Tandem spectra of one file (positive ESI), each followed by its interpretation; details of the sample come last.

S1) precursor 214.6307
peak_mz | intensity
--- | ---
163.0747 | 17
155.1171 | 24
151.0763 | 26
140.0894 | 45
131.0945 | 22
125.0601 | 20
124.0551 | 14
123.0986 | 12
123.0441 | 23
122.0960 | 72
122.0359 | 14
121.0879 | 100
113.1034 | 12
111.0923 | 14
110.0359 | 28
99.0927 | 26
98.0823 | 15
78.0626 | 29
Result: No formula scored well. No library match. Observed at 4.1 min.

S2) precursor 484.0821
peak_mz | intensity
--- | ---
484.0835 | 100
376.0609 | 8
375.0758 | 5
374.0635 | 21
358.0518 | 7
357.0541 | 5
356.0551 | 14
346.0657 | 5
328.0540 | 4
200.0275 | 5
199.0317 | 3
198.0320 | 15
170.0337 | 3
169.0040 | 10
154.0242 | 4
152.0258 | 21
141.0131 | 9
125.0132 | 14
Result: [M+H]+ of C21H22ClNO8S; a weak lead is O=C(O)C1OC(OC(=O)C(c2ccccc2Cl)N2CCc3sccc3C2)C(O)C(O)C1O or something close to it. Class: Organooxygen compounds. Observed at 3.6 min.
Chance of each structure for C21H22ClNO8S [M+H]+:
O=C(O)C1OC(OC(=O)C(c2ccccc2Cl)N2CCc3sccc3C2)C(O)C(O)C1O 0.42
something else 0.58
Annotated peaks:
141.0131: C4H10ClOS+
152.0258: C8H7ClN+
169.0040: C8H6ClO2+
198.0320: C9H9ClNO2+
346.0657: C18H17ClNO2S+ (loss of C3H6O6)
357.0541: C16H18ClO5S+ (loss of C5H5NO3)
374.0635: C15H17ClNO8+ (loss of C6H6S)
375.0758: C18H17NO6S+•
376.0609: C15H19ClNO6S+ (loss of C6H4O2)
484.0835: precursor

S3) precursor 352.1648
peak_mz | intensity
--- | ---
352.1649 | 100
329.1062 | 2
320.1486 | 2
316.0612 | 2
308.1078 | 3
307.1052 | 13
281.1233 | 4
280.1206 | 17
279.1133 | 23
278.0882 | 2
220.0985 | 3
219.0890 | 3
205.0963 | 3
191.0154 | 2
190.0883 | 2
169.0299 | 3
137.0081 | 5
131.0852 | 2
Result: Tentative composition C20H22N3O3+. Observed at 3.9 min.

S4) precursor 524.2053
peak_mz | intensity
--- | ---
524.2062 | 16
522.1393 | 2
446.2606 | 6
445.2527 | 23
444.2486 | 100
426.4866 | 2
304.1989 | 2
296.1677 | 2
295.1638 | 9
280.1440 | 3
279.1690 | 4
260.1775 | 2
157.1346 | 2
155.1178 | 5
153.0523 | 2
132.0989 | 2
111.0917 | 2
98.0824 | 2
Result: [M+H]+ of C24H33N3O8S; a weak lead is COc1cccc(OS(=O)(=O)O)c1OCC(O)CN1CCN(CC(=O)Nc2c(C)cccc2C)CC1 or something close to it. Observed at 3.3 min.
Chance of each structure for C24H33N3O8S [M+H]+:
COc1cccc(OS(=O)(=O)O)c1OCC(O)CN1CCN(CC(=O)Nc2c(C)cccc2C)CC1 0.08
COc1cc(OS(=O)(=O)O)ccc1OCC(O)CN1CCN(CC(=O)Nc2c(C)cccc2C)CC1 0.07
COc1ccc(OS(=O)(=O)O)cc1OCC(O)CN1CCN(CC(=O)Nc2c(C)cccc2C)CC1 0.05
COc1ccc(O)c(OCC(CN2CCN(CC(=O)Nc3c(C)cccc3C)CC2)OS(=O)(=O)O)c1 (in silico) 0.03
something else 0.77
Annotated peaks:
155.1178: C8H15N2O+
295.1638: C15H23N2O4+
444.2486: C24H34N3O5+ (loss of SO3)
524.2062: precursor

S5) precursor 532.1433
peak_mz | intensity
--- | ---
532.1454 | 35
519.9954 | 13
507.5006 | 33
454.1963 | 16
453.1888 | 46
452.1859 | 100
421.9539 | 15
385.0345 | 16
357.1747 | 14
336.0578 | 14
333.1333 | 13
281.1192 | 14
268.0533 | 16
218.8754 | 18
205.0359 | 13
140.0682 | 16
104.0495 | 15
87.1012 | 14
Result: Neutral losses: SO3 to 452.1859. Low-mass fragments fit 104.0495 C7H6N+. No formula scored well. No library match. Observed at 3.7 min.

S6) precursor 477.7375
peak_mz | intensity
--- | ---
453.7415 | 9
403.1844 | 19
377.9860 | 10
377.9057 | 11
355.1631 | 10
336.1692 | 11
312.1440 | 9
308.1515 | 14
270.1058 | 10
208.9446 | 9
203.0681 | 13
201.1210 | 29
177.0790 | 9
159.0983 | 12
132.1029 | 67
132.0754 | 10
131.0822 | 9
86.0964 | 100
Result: Low-mass fragments fit 86.0964 C5H12N+. No formula scored well. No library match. Observed at 3.7 min.

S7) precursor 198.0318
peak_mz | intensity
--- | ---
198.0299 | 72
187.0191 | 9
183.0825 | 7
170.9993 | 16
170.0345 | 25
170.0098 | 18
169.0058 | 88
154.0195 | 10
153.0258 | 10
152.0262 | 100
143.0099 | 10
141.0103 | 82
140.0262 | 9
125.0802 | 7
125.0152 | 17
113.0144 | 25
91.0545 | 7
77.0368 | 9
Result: Tentative composition C9H9ClNO2+. Observed at 3.4 min.
Annotated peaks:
91.0545: C7H7+ (loss of C2H2ClNO2)
113.0144: C6H6Cl+ (loss of C3H3NO2)
125.0152: C7H6Cl+ (loss of C2H3NO2)
140.0262: C7H7ClN+ (loss of C2H2O2)
141.0103: C7H6ClO+ (loss of C2H3NO)
152.0262: C8H7ClN+ (loss of CH2O2)
198.0299: precursor

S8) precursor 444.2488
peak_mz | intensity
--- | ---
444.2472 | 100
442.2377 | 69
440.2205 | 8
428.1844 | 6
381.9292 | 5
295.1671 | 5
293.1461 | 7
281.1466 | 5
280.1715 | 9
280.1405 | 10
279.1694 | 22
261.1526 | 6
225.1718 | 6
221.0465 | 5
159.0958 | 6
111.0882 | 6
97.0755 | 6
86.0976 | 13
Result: Tentative composition C24H34N3O5+. This scan alone may not settle the call. Observed at 3.3 min.

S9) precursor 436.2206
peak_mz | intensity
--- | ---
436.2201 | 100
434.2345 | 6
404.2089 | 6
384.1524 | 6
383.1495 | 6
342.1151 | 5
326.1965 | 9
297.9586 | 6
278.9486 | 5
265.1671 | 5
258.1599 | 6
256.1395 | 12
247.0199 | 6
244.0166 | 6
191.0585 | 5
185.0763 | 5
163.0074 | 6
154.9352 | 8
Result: Tentative composition C23H31N3NaO4+. This ion alone may not settle the call. Observed at 3.8 min.

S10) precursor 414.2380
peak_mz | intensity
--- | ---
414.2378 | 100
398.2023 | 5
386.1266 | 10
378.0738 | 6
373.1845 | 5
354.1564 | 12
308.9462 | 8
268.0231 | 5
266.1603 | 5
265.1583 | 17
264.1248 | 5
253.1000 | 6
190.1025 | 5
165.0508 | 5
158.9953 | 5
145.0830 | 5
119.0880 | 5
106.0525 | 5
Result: No formula scored well. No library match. Observed at 3.3 min.

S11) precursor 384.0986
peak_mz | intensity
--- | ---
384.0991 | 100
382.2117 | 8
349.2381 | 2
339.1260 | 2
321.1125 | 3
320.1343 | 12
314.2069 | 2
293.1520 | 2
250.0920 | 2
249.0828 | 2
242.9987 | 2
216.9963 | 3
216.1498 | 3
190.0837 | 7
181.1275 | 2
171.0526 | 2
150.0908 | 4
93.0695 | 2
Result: Tentative composition C17H19N3NaO4S+. Observed at 4.1 min.

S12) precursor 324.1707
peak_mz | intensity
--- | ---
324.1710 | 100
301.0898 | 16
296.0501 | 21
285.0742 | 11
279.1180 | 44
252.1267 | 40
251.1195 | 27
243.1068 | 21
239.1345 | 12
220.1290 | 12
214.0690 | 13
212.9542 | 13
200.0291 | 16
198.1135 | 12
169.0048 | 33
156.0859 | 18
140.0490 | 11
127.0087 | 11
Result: Tentative composition C19H22N3O2+. This scan alone may not settle the call. Much of the strong signal is not assigned to this ion. Observed at 3.9 min.

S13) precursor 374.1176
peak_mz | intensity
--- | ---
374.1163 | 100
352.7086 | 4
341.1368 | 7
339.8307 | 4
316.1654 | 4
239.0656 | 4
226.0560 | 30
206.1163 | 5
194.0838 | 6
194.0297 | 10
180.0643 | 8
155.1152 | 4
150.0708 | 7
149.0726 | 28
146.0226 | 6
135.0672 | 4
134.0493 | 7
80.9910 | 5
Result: Tentative composition C18H20N3O4S+. This scan alone may not settle the call. Observed at 4.4 min.

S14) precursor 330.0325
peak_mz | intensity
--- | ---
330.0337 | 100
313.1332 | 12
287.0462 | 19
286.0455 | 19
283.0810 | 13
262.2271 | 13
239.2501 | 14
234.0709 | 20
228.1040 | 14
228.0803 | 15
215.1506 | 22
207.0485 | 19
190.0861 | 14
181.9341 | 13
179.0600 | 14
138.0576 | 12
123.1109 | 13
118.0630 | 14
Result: Ion formula C15H14ClNNaO2S+; adduct and structure open. This ion alone may not settle the call. Observed at 3.4 min.

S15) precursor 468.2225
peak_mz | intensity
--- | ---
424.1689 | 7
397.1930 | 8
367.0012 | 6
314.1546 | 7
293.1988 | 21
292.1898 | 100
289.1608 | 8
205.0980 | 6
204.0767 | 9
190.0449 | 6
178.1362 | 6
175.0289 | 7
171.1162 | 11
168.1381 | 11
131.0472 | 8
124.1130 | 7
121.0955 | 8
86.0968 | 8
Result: Tentative composition C23H34NO9+. Observed at 4.4 min.
Annotated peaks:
86.0968: C5H12N+
168.1381: C10H18NO+
171.1162: C13H15+
292.1898: C17H26NO3+ (loss of C6H8O6)
293.1988: C17H27NO3+•

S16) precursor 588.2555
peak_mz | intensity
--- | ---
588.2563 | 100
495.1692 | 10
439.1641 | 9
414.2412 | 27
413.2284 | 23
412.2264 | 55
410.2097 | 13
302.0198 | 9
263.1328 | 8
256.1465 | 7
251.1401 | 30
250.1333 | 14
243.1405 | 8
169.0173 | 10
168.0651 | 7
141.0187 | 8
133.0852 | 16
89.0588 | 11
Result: Low-mass fragments fit 168.0651 C8H10NO3+, 133.0852 C6H13O3+. No formula scored well. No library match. Observed at 3.4 min.

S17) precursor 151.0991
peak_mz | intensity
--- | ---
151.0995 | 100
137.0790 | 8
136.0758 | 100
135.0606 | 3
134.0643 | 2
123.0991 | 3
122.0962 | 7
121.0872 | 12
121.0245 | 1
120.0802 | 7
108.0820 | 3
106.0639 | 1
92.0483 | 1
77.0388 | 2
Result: Neutral losses: CH2O to 121.0872. Low-mass fragments fit 136.0758 C8H10NO+, 122.0962 C8H12N+, 120.0802 C8H10N+. No formula scored well. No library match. Observed at 3.5 min.

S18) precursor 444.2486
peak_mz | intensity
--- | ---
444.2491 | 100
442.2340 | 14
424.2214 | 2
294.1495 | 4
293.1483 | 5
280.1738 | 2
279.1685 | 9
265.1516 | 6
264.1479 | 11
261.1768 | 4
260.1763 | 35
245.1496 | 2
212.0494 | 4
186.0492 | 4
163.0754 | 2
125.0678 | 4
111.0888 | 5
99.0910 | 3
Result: Ion formula C24H34N3O5+; adduct and structure open. This scan alone may not settle the call. Observed at 4.2 min.

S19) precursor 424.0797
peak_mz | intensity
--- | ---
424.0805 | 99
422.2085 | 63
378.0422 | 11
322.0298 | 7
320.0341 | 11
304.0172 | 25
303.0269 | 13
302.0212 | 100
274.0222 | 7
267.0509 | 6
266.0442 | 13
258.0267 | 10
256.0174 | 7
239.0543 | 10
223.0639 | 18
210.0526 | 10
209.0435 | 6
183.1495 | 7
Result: Ion formula C19H19ClNO8+; adduct and structure open. This scan alone may not settle the call. Observed at 3.8 min.

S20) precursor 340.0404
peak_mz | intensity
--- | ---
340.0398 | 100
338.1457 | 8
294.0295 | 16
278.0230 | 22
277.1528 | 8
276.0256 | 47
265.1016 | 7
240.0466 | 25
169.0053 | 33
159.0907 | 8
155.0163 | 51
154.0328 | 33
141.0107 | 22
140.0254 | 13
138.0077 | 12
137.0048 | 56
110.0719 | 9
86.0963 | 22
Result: Tentative composition C15H15ClNO4S+. Observed at 3.3 min.
Annotated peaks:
137.0048: C7H5OS+
140.0254: C7H7ClN+
141.0107: C7H6ClO+ (loss of C8H9NO3S)
155.0163: C7H7O2S+ (loss of C8H8ClNO2)
169.0053: C8H6ClO2+ (loss of C7H9NO2S)
240.0466: C14H10NOS+ (loss of CH5ClO3)
340.0398: precursor

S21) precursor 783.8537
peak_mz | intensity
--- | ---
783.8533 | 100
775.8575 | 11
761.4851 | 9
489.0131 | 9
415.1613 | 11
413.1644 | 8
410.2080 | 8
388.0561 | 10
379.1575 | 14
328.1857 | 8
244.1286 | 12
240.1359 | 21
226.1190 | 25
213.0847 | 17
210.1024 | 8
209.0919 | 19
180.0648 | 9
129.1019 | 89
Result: Low-mass fragments fit 129.1019 C6H13N2O+. No formula scored well. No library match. Observed at 3.4 min.

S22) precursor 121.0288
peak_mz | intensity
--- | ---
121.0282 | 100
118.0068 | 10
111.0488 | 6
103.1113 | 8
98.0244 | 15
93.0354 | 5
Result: Tentative composition C7H5O2+. Possibly formed in the source. Observed at 3.4 min.

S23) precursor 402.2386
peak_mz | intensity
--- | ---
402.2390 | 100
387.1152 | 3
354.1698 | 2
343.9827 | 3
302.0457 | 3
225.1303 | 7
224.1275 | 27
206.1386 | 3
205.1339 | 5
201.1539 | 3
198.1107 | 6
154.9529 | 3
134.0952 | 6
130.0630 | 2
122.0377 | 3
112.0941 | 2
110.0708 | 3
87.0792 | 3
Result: Likely formula C22H31N3O4 ([M+H]+, ion C22H32N3O4+). This scan alone may not settle the call. Observed at 3.3 min.
Chance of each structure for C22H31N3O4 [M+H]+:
COc1ccccc1OCC(O)CNCCNCC(=O)Nc1c(C)cccc1C (in silico) 0.15
something else 0.85
Annotated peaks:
110.0708: C5H8N3+
134.0952: C9H12N+
205.1339: C12H17N2O+ (loss of C10H15NO3)
224.1275: C12H18NO3+ (loss of C10H14N2O)
402.2390: precursor

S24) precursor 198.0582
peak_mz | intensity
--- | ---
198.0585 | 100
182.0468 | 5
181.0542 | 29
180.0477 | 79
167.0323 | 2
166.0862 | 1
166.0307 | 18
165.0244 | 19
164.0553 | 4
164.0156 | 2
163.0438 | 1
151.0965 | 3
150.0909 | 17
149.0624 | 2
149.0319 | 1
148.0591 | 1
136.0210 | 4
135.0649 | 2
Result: Tentative composition C9H12NO2S+. This spectrum alone may not be enough to confirm it. Observed at 3.5 min.
Annotated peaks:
136.0210: C7H6NS+ (loss of C2H6O2)
150.0909: C9H12NO+ (loss of OS)
165.0244: C8H7NOS+•
180.0477: C9H10NOS+ (loss of H2O)
181.0542: C9H11NOS+•
198.0585: precursor

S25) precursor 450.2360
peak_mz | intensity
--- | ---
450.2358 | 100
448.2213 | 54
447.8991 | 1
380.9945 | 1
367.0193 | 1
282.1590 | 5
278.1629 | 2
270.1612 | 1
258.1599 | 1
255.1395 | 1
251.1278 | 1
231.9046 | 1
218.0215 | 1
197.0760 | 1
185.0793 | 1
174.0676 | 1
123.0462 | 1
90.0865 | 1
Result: Ion formula C24H33N3NaO4+; adduct and structure open. This ion alone may not settle the call. Observed at 4.2 min.

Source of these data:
Source: Homo sapiens
MS platform: maXis 4G
Preparation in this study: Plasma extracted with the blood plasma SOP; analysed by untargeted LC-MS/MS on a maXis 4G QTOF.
Material: blood plasma
Clinical group: healthy
Data set: Nobel twin study blood plasma
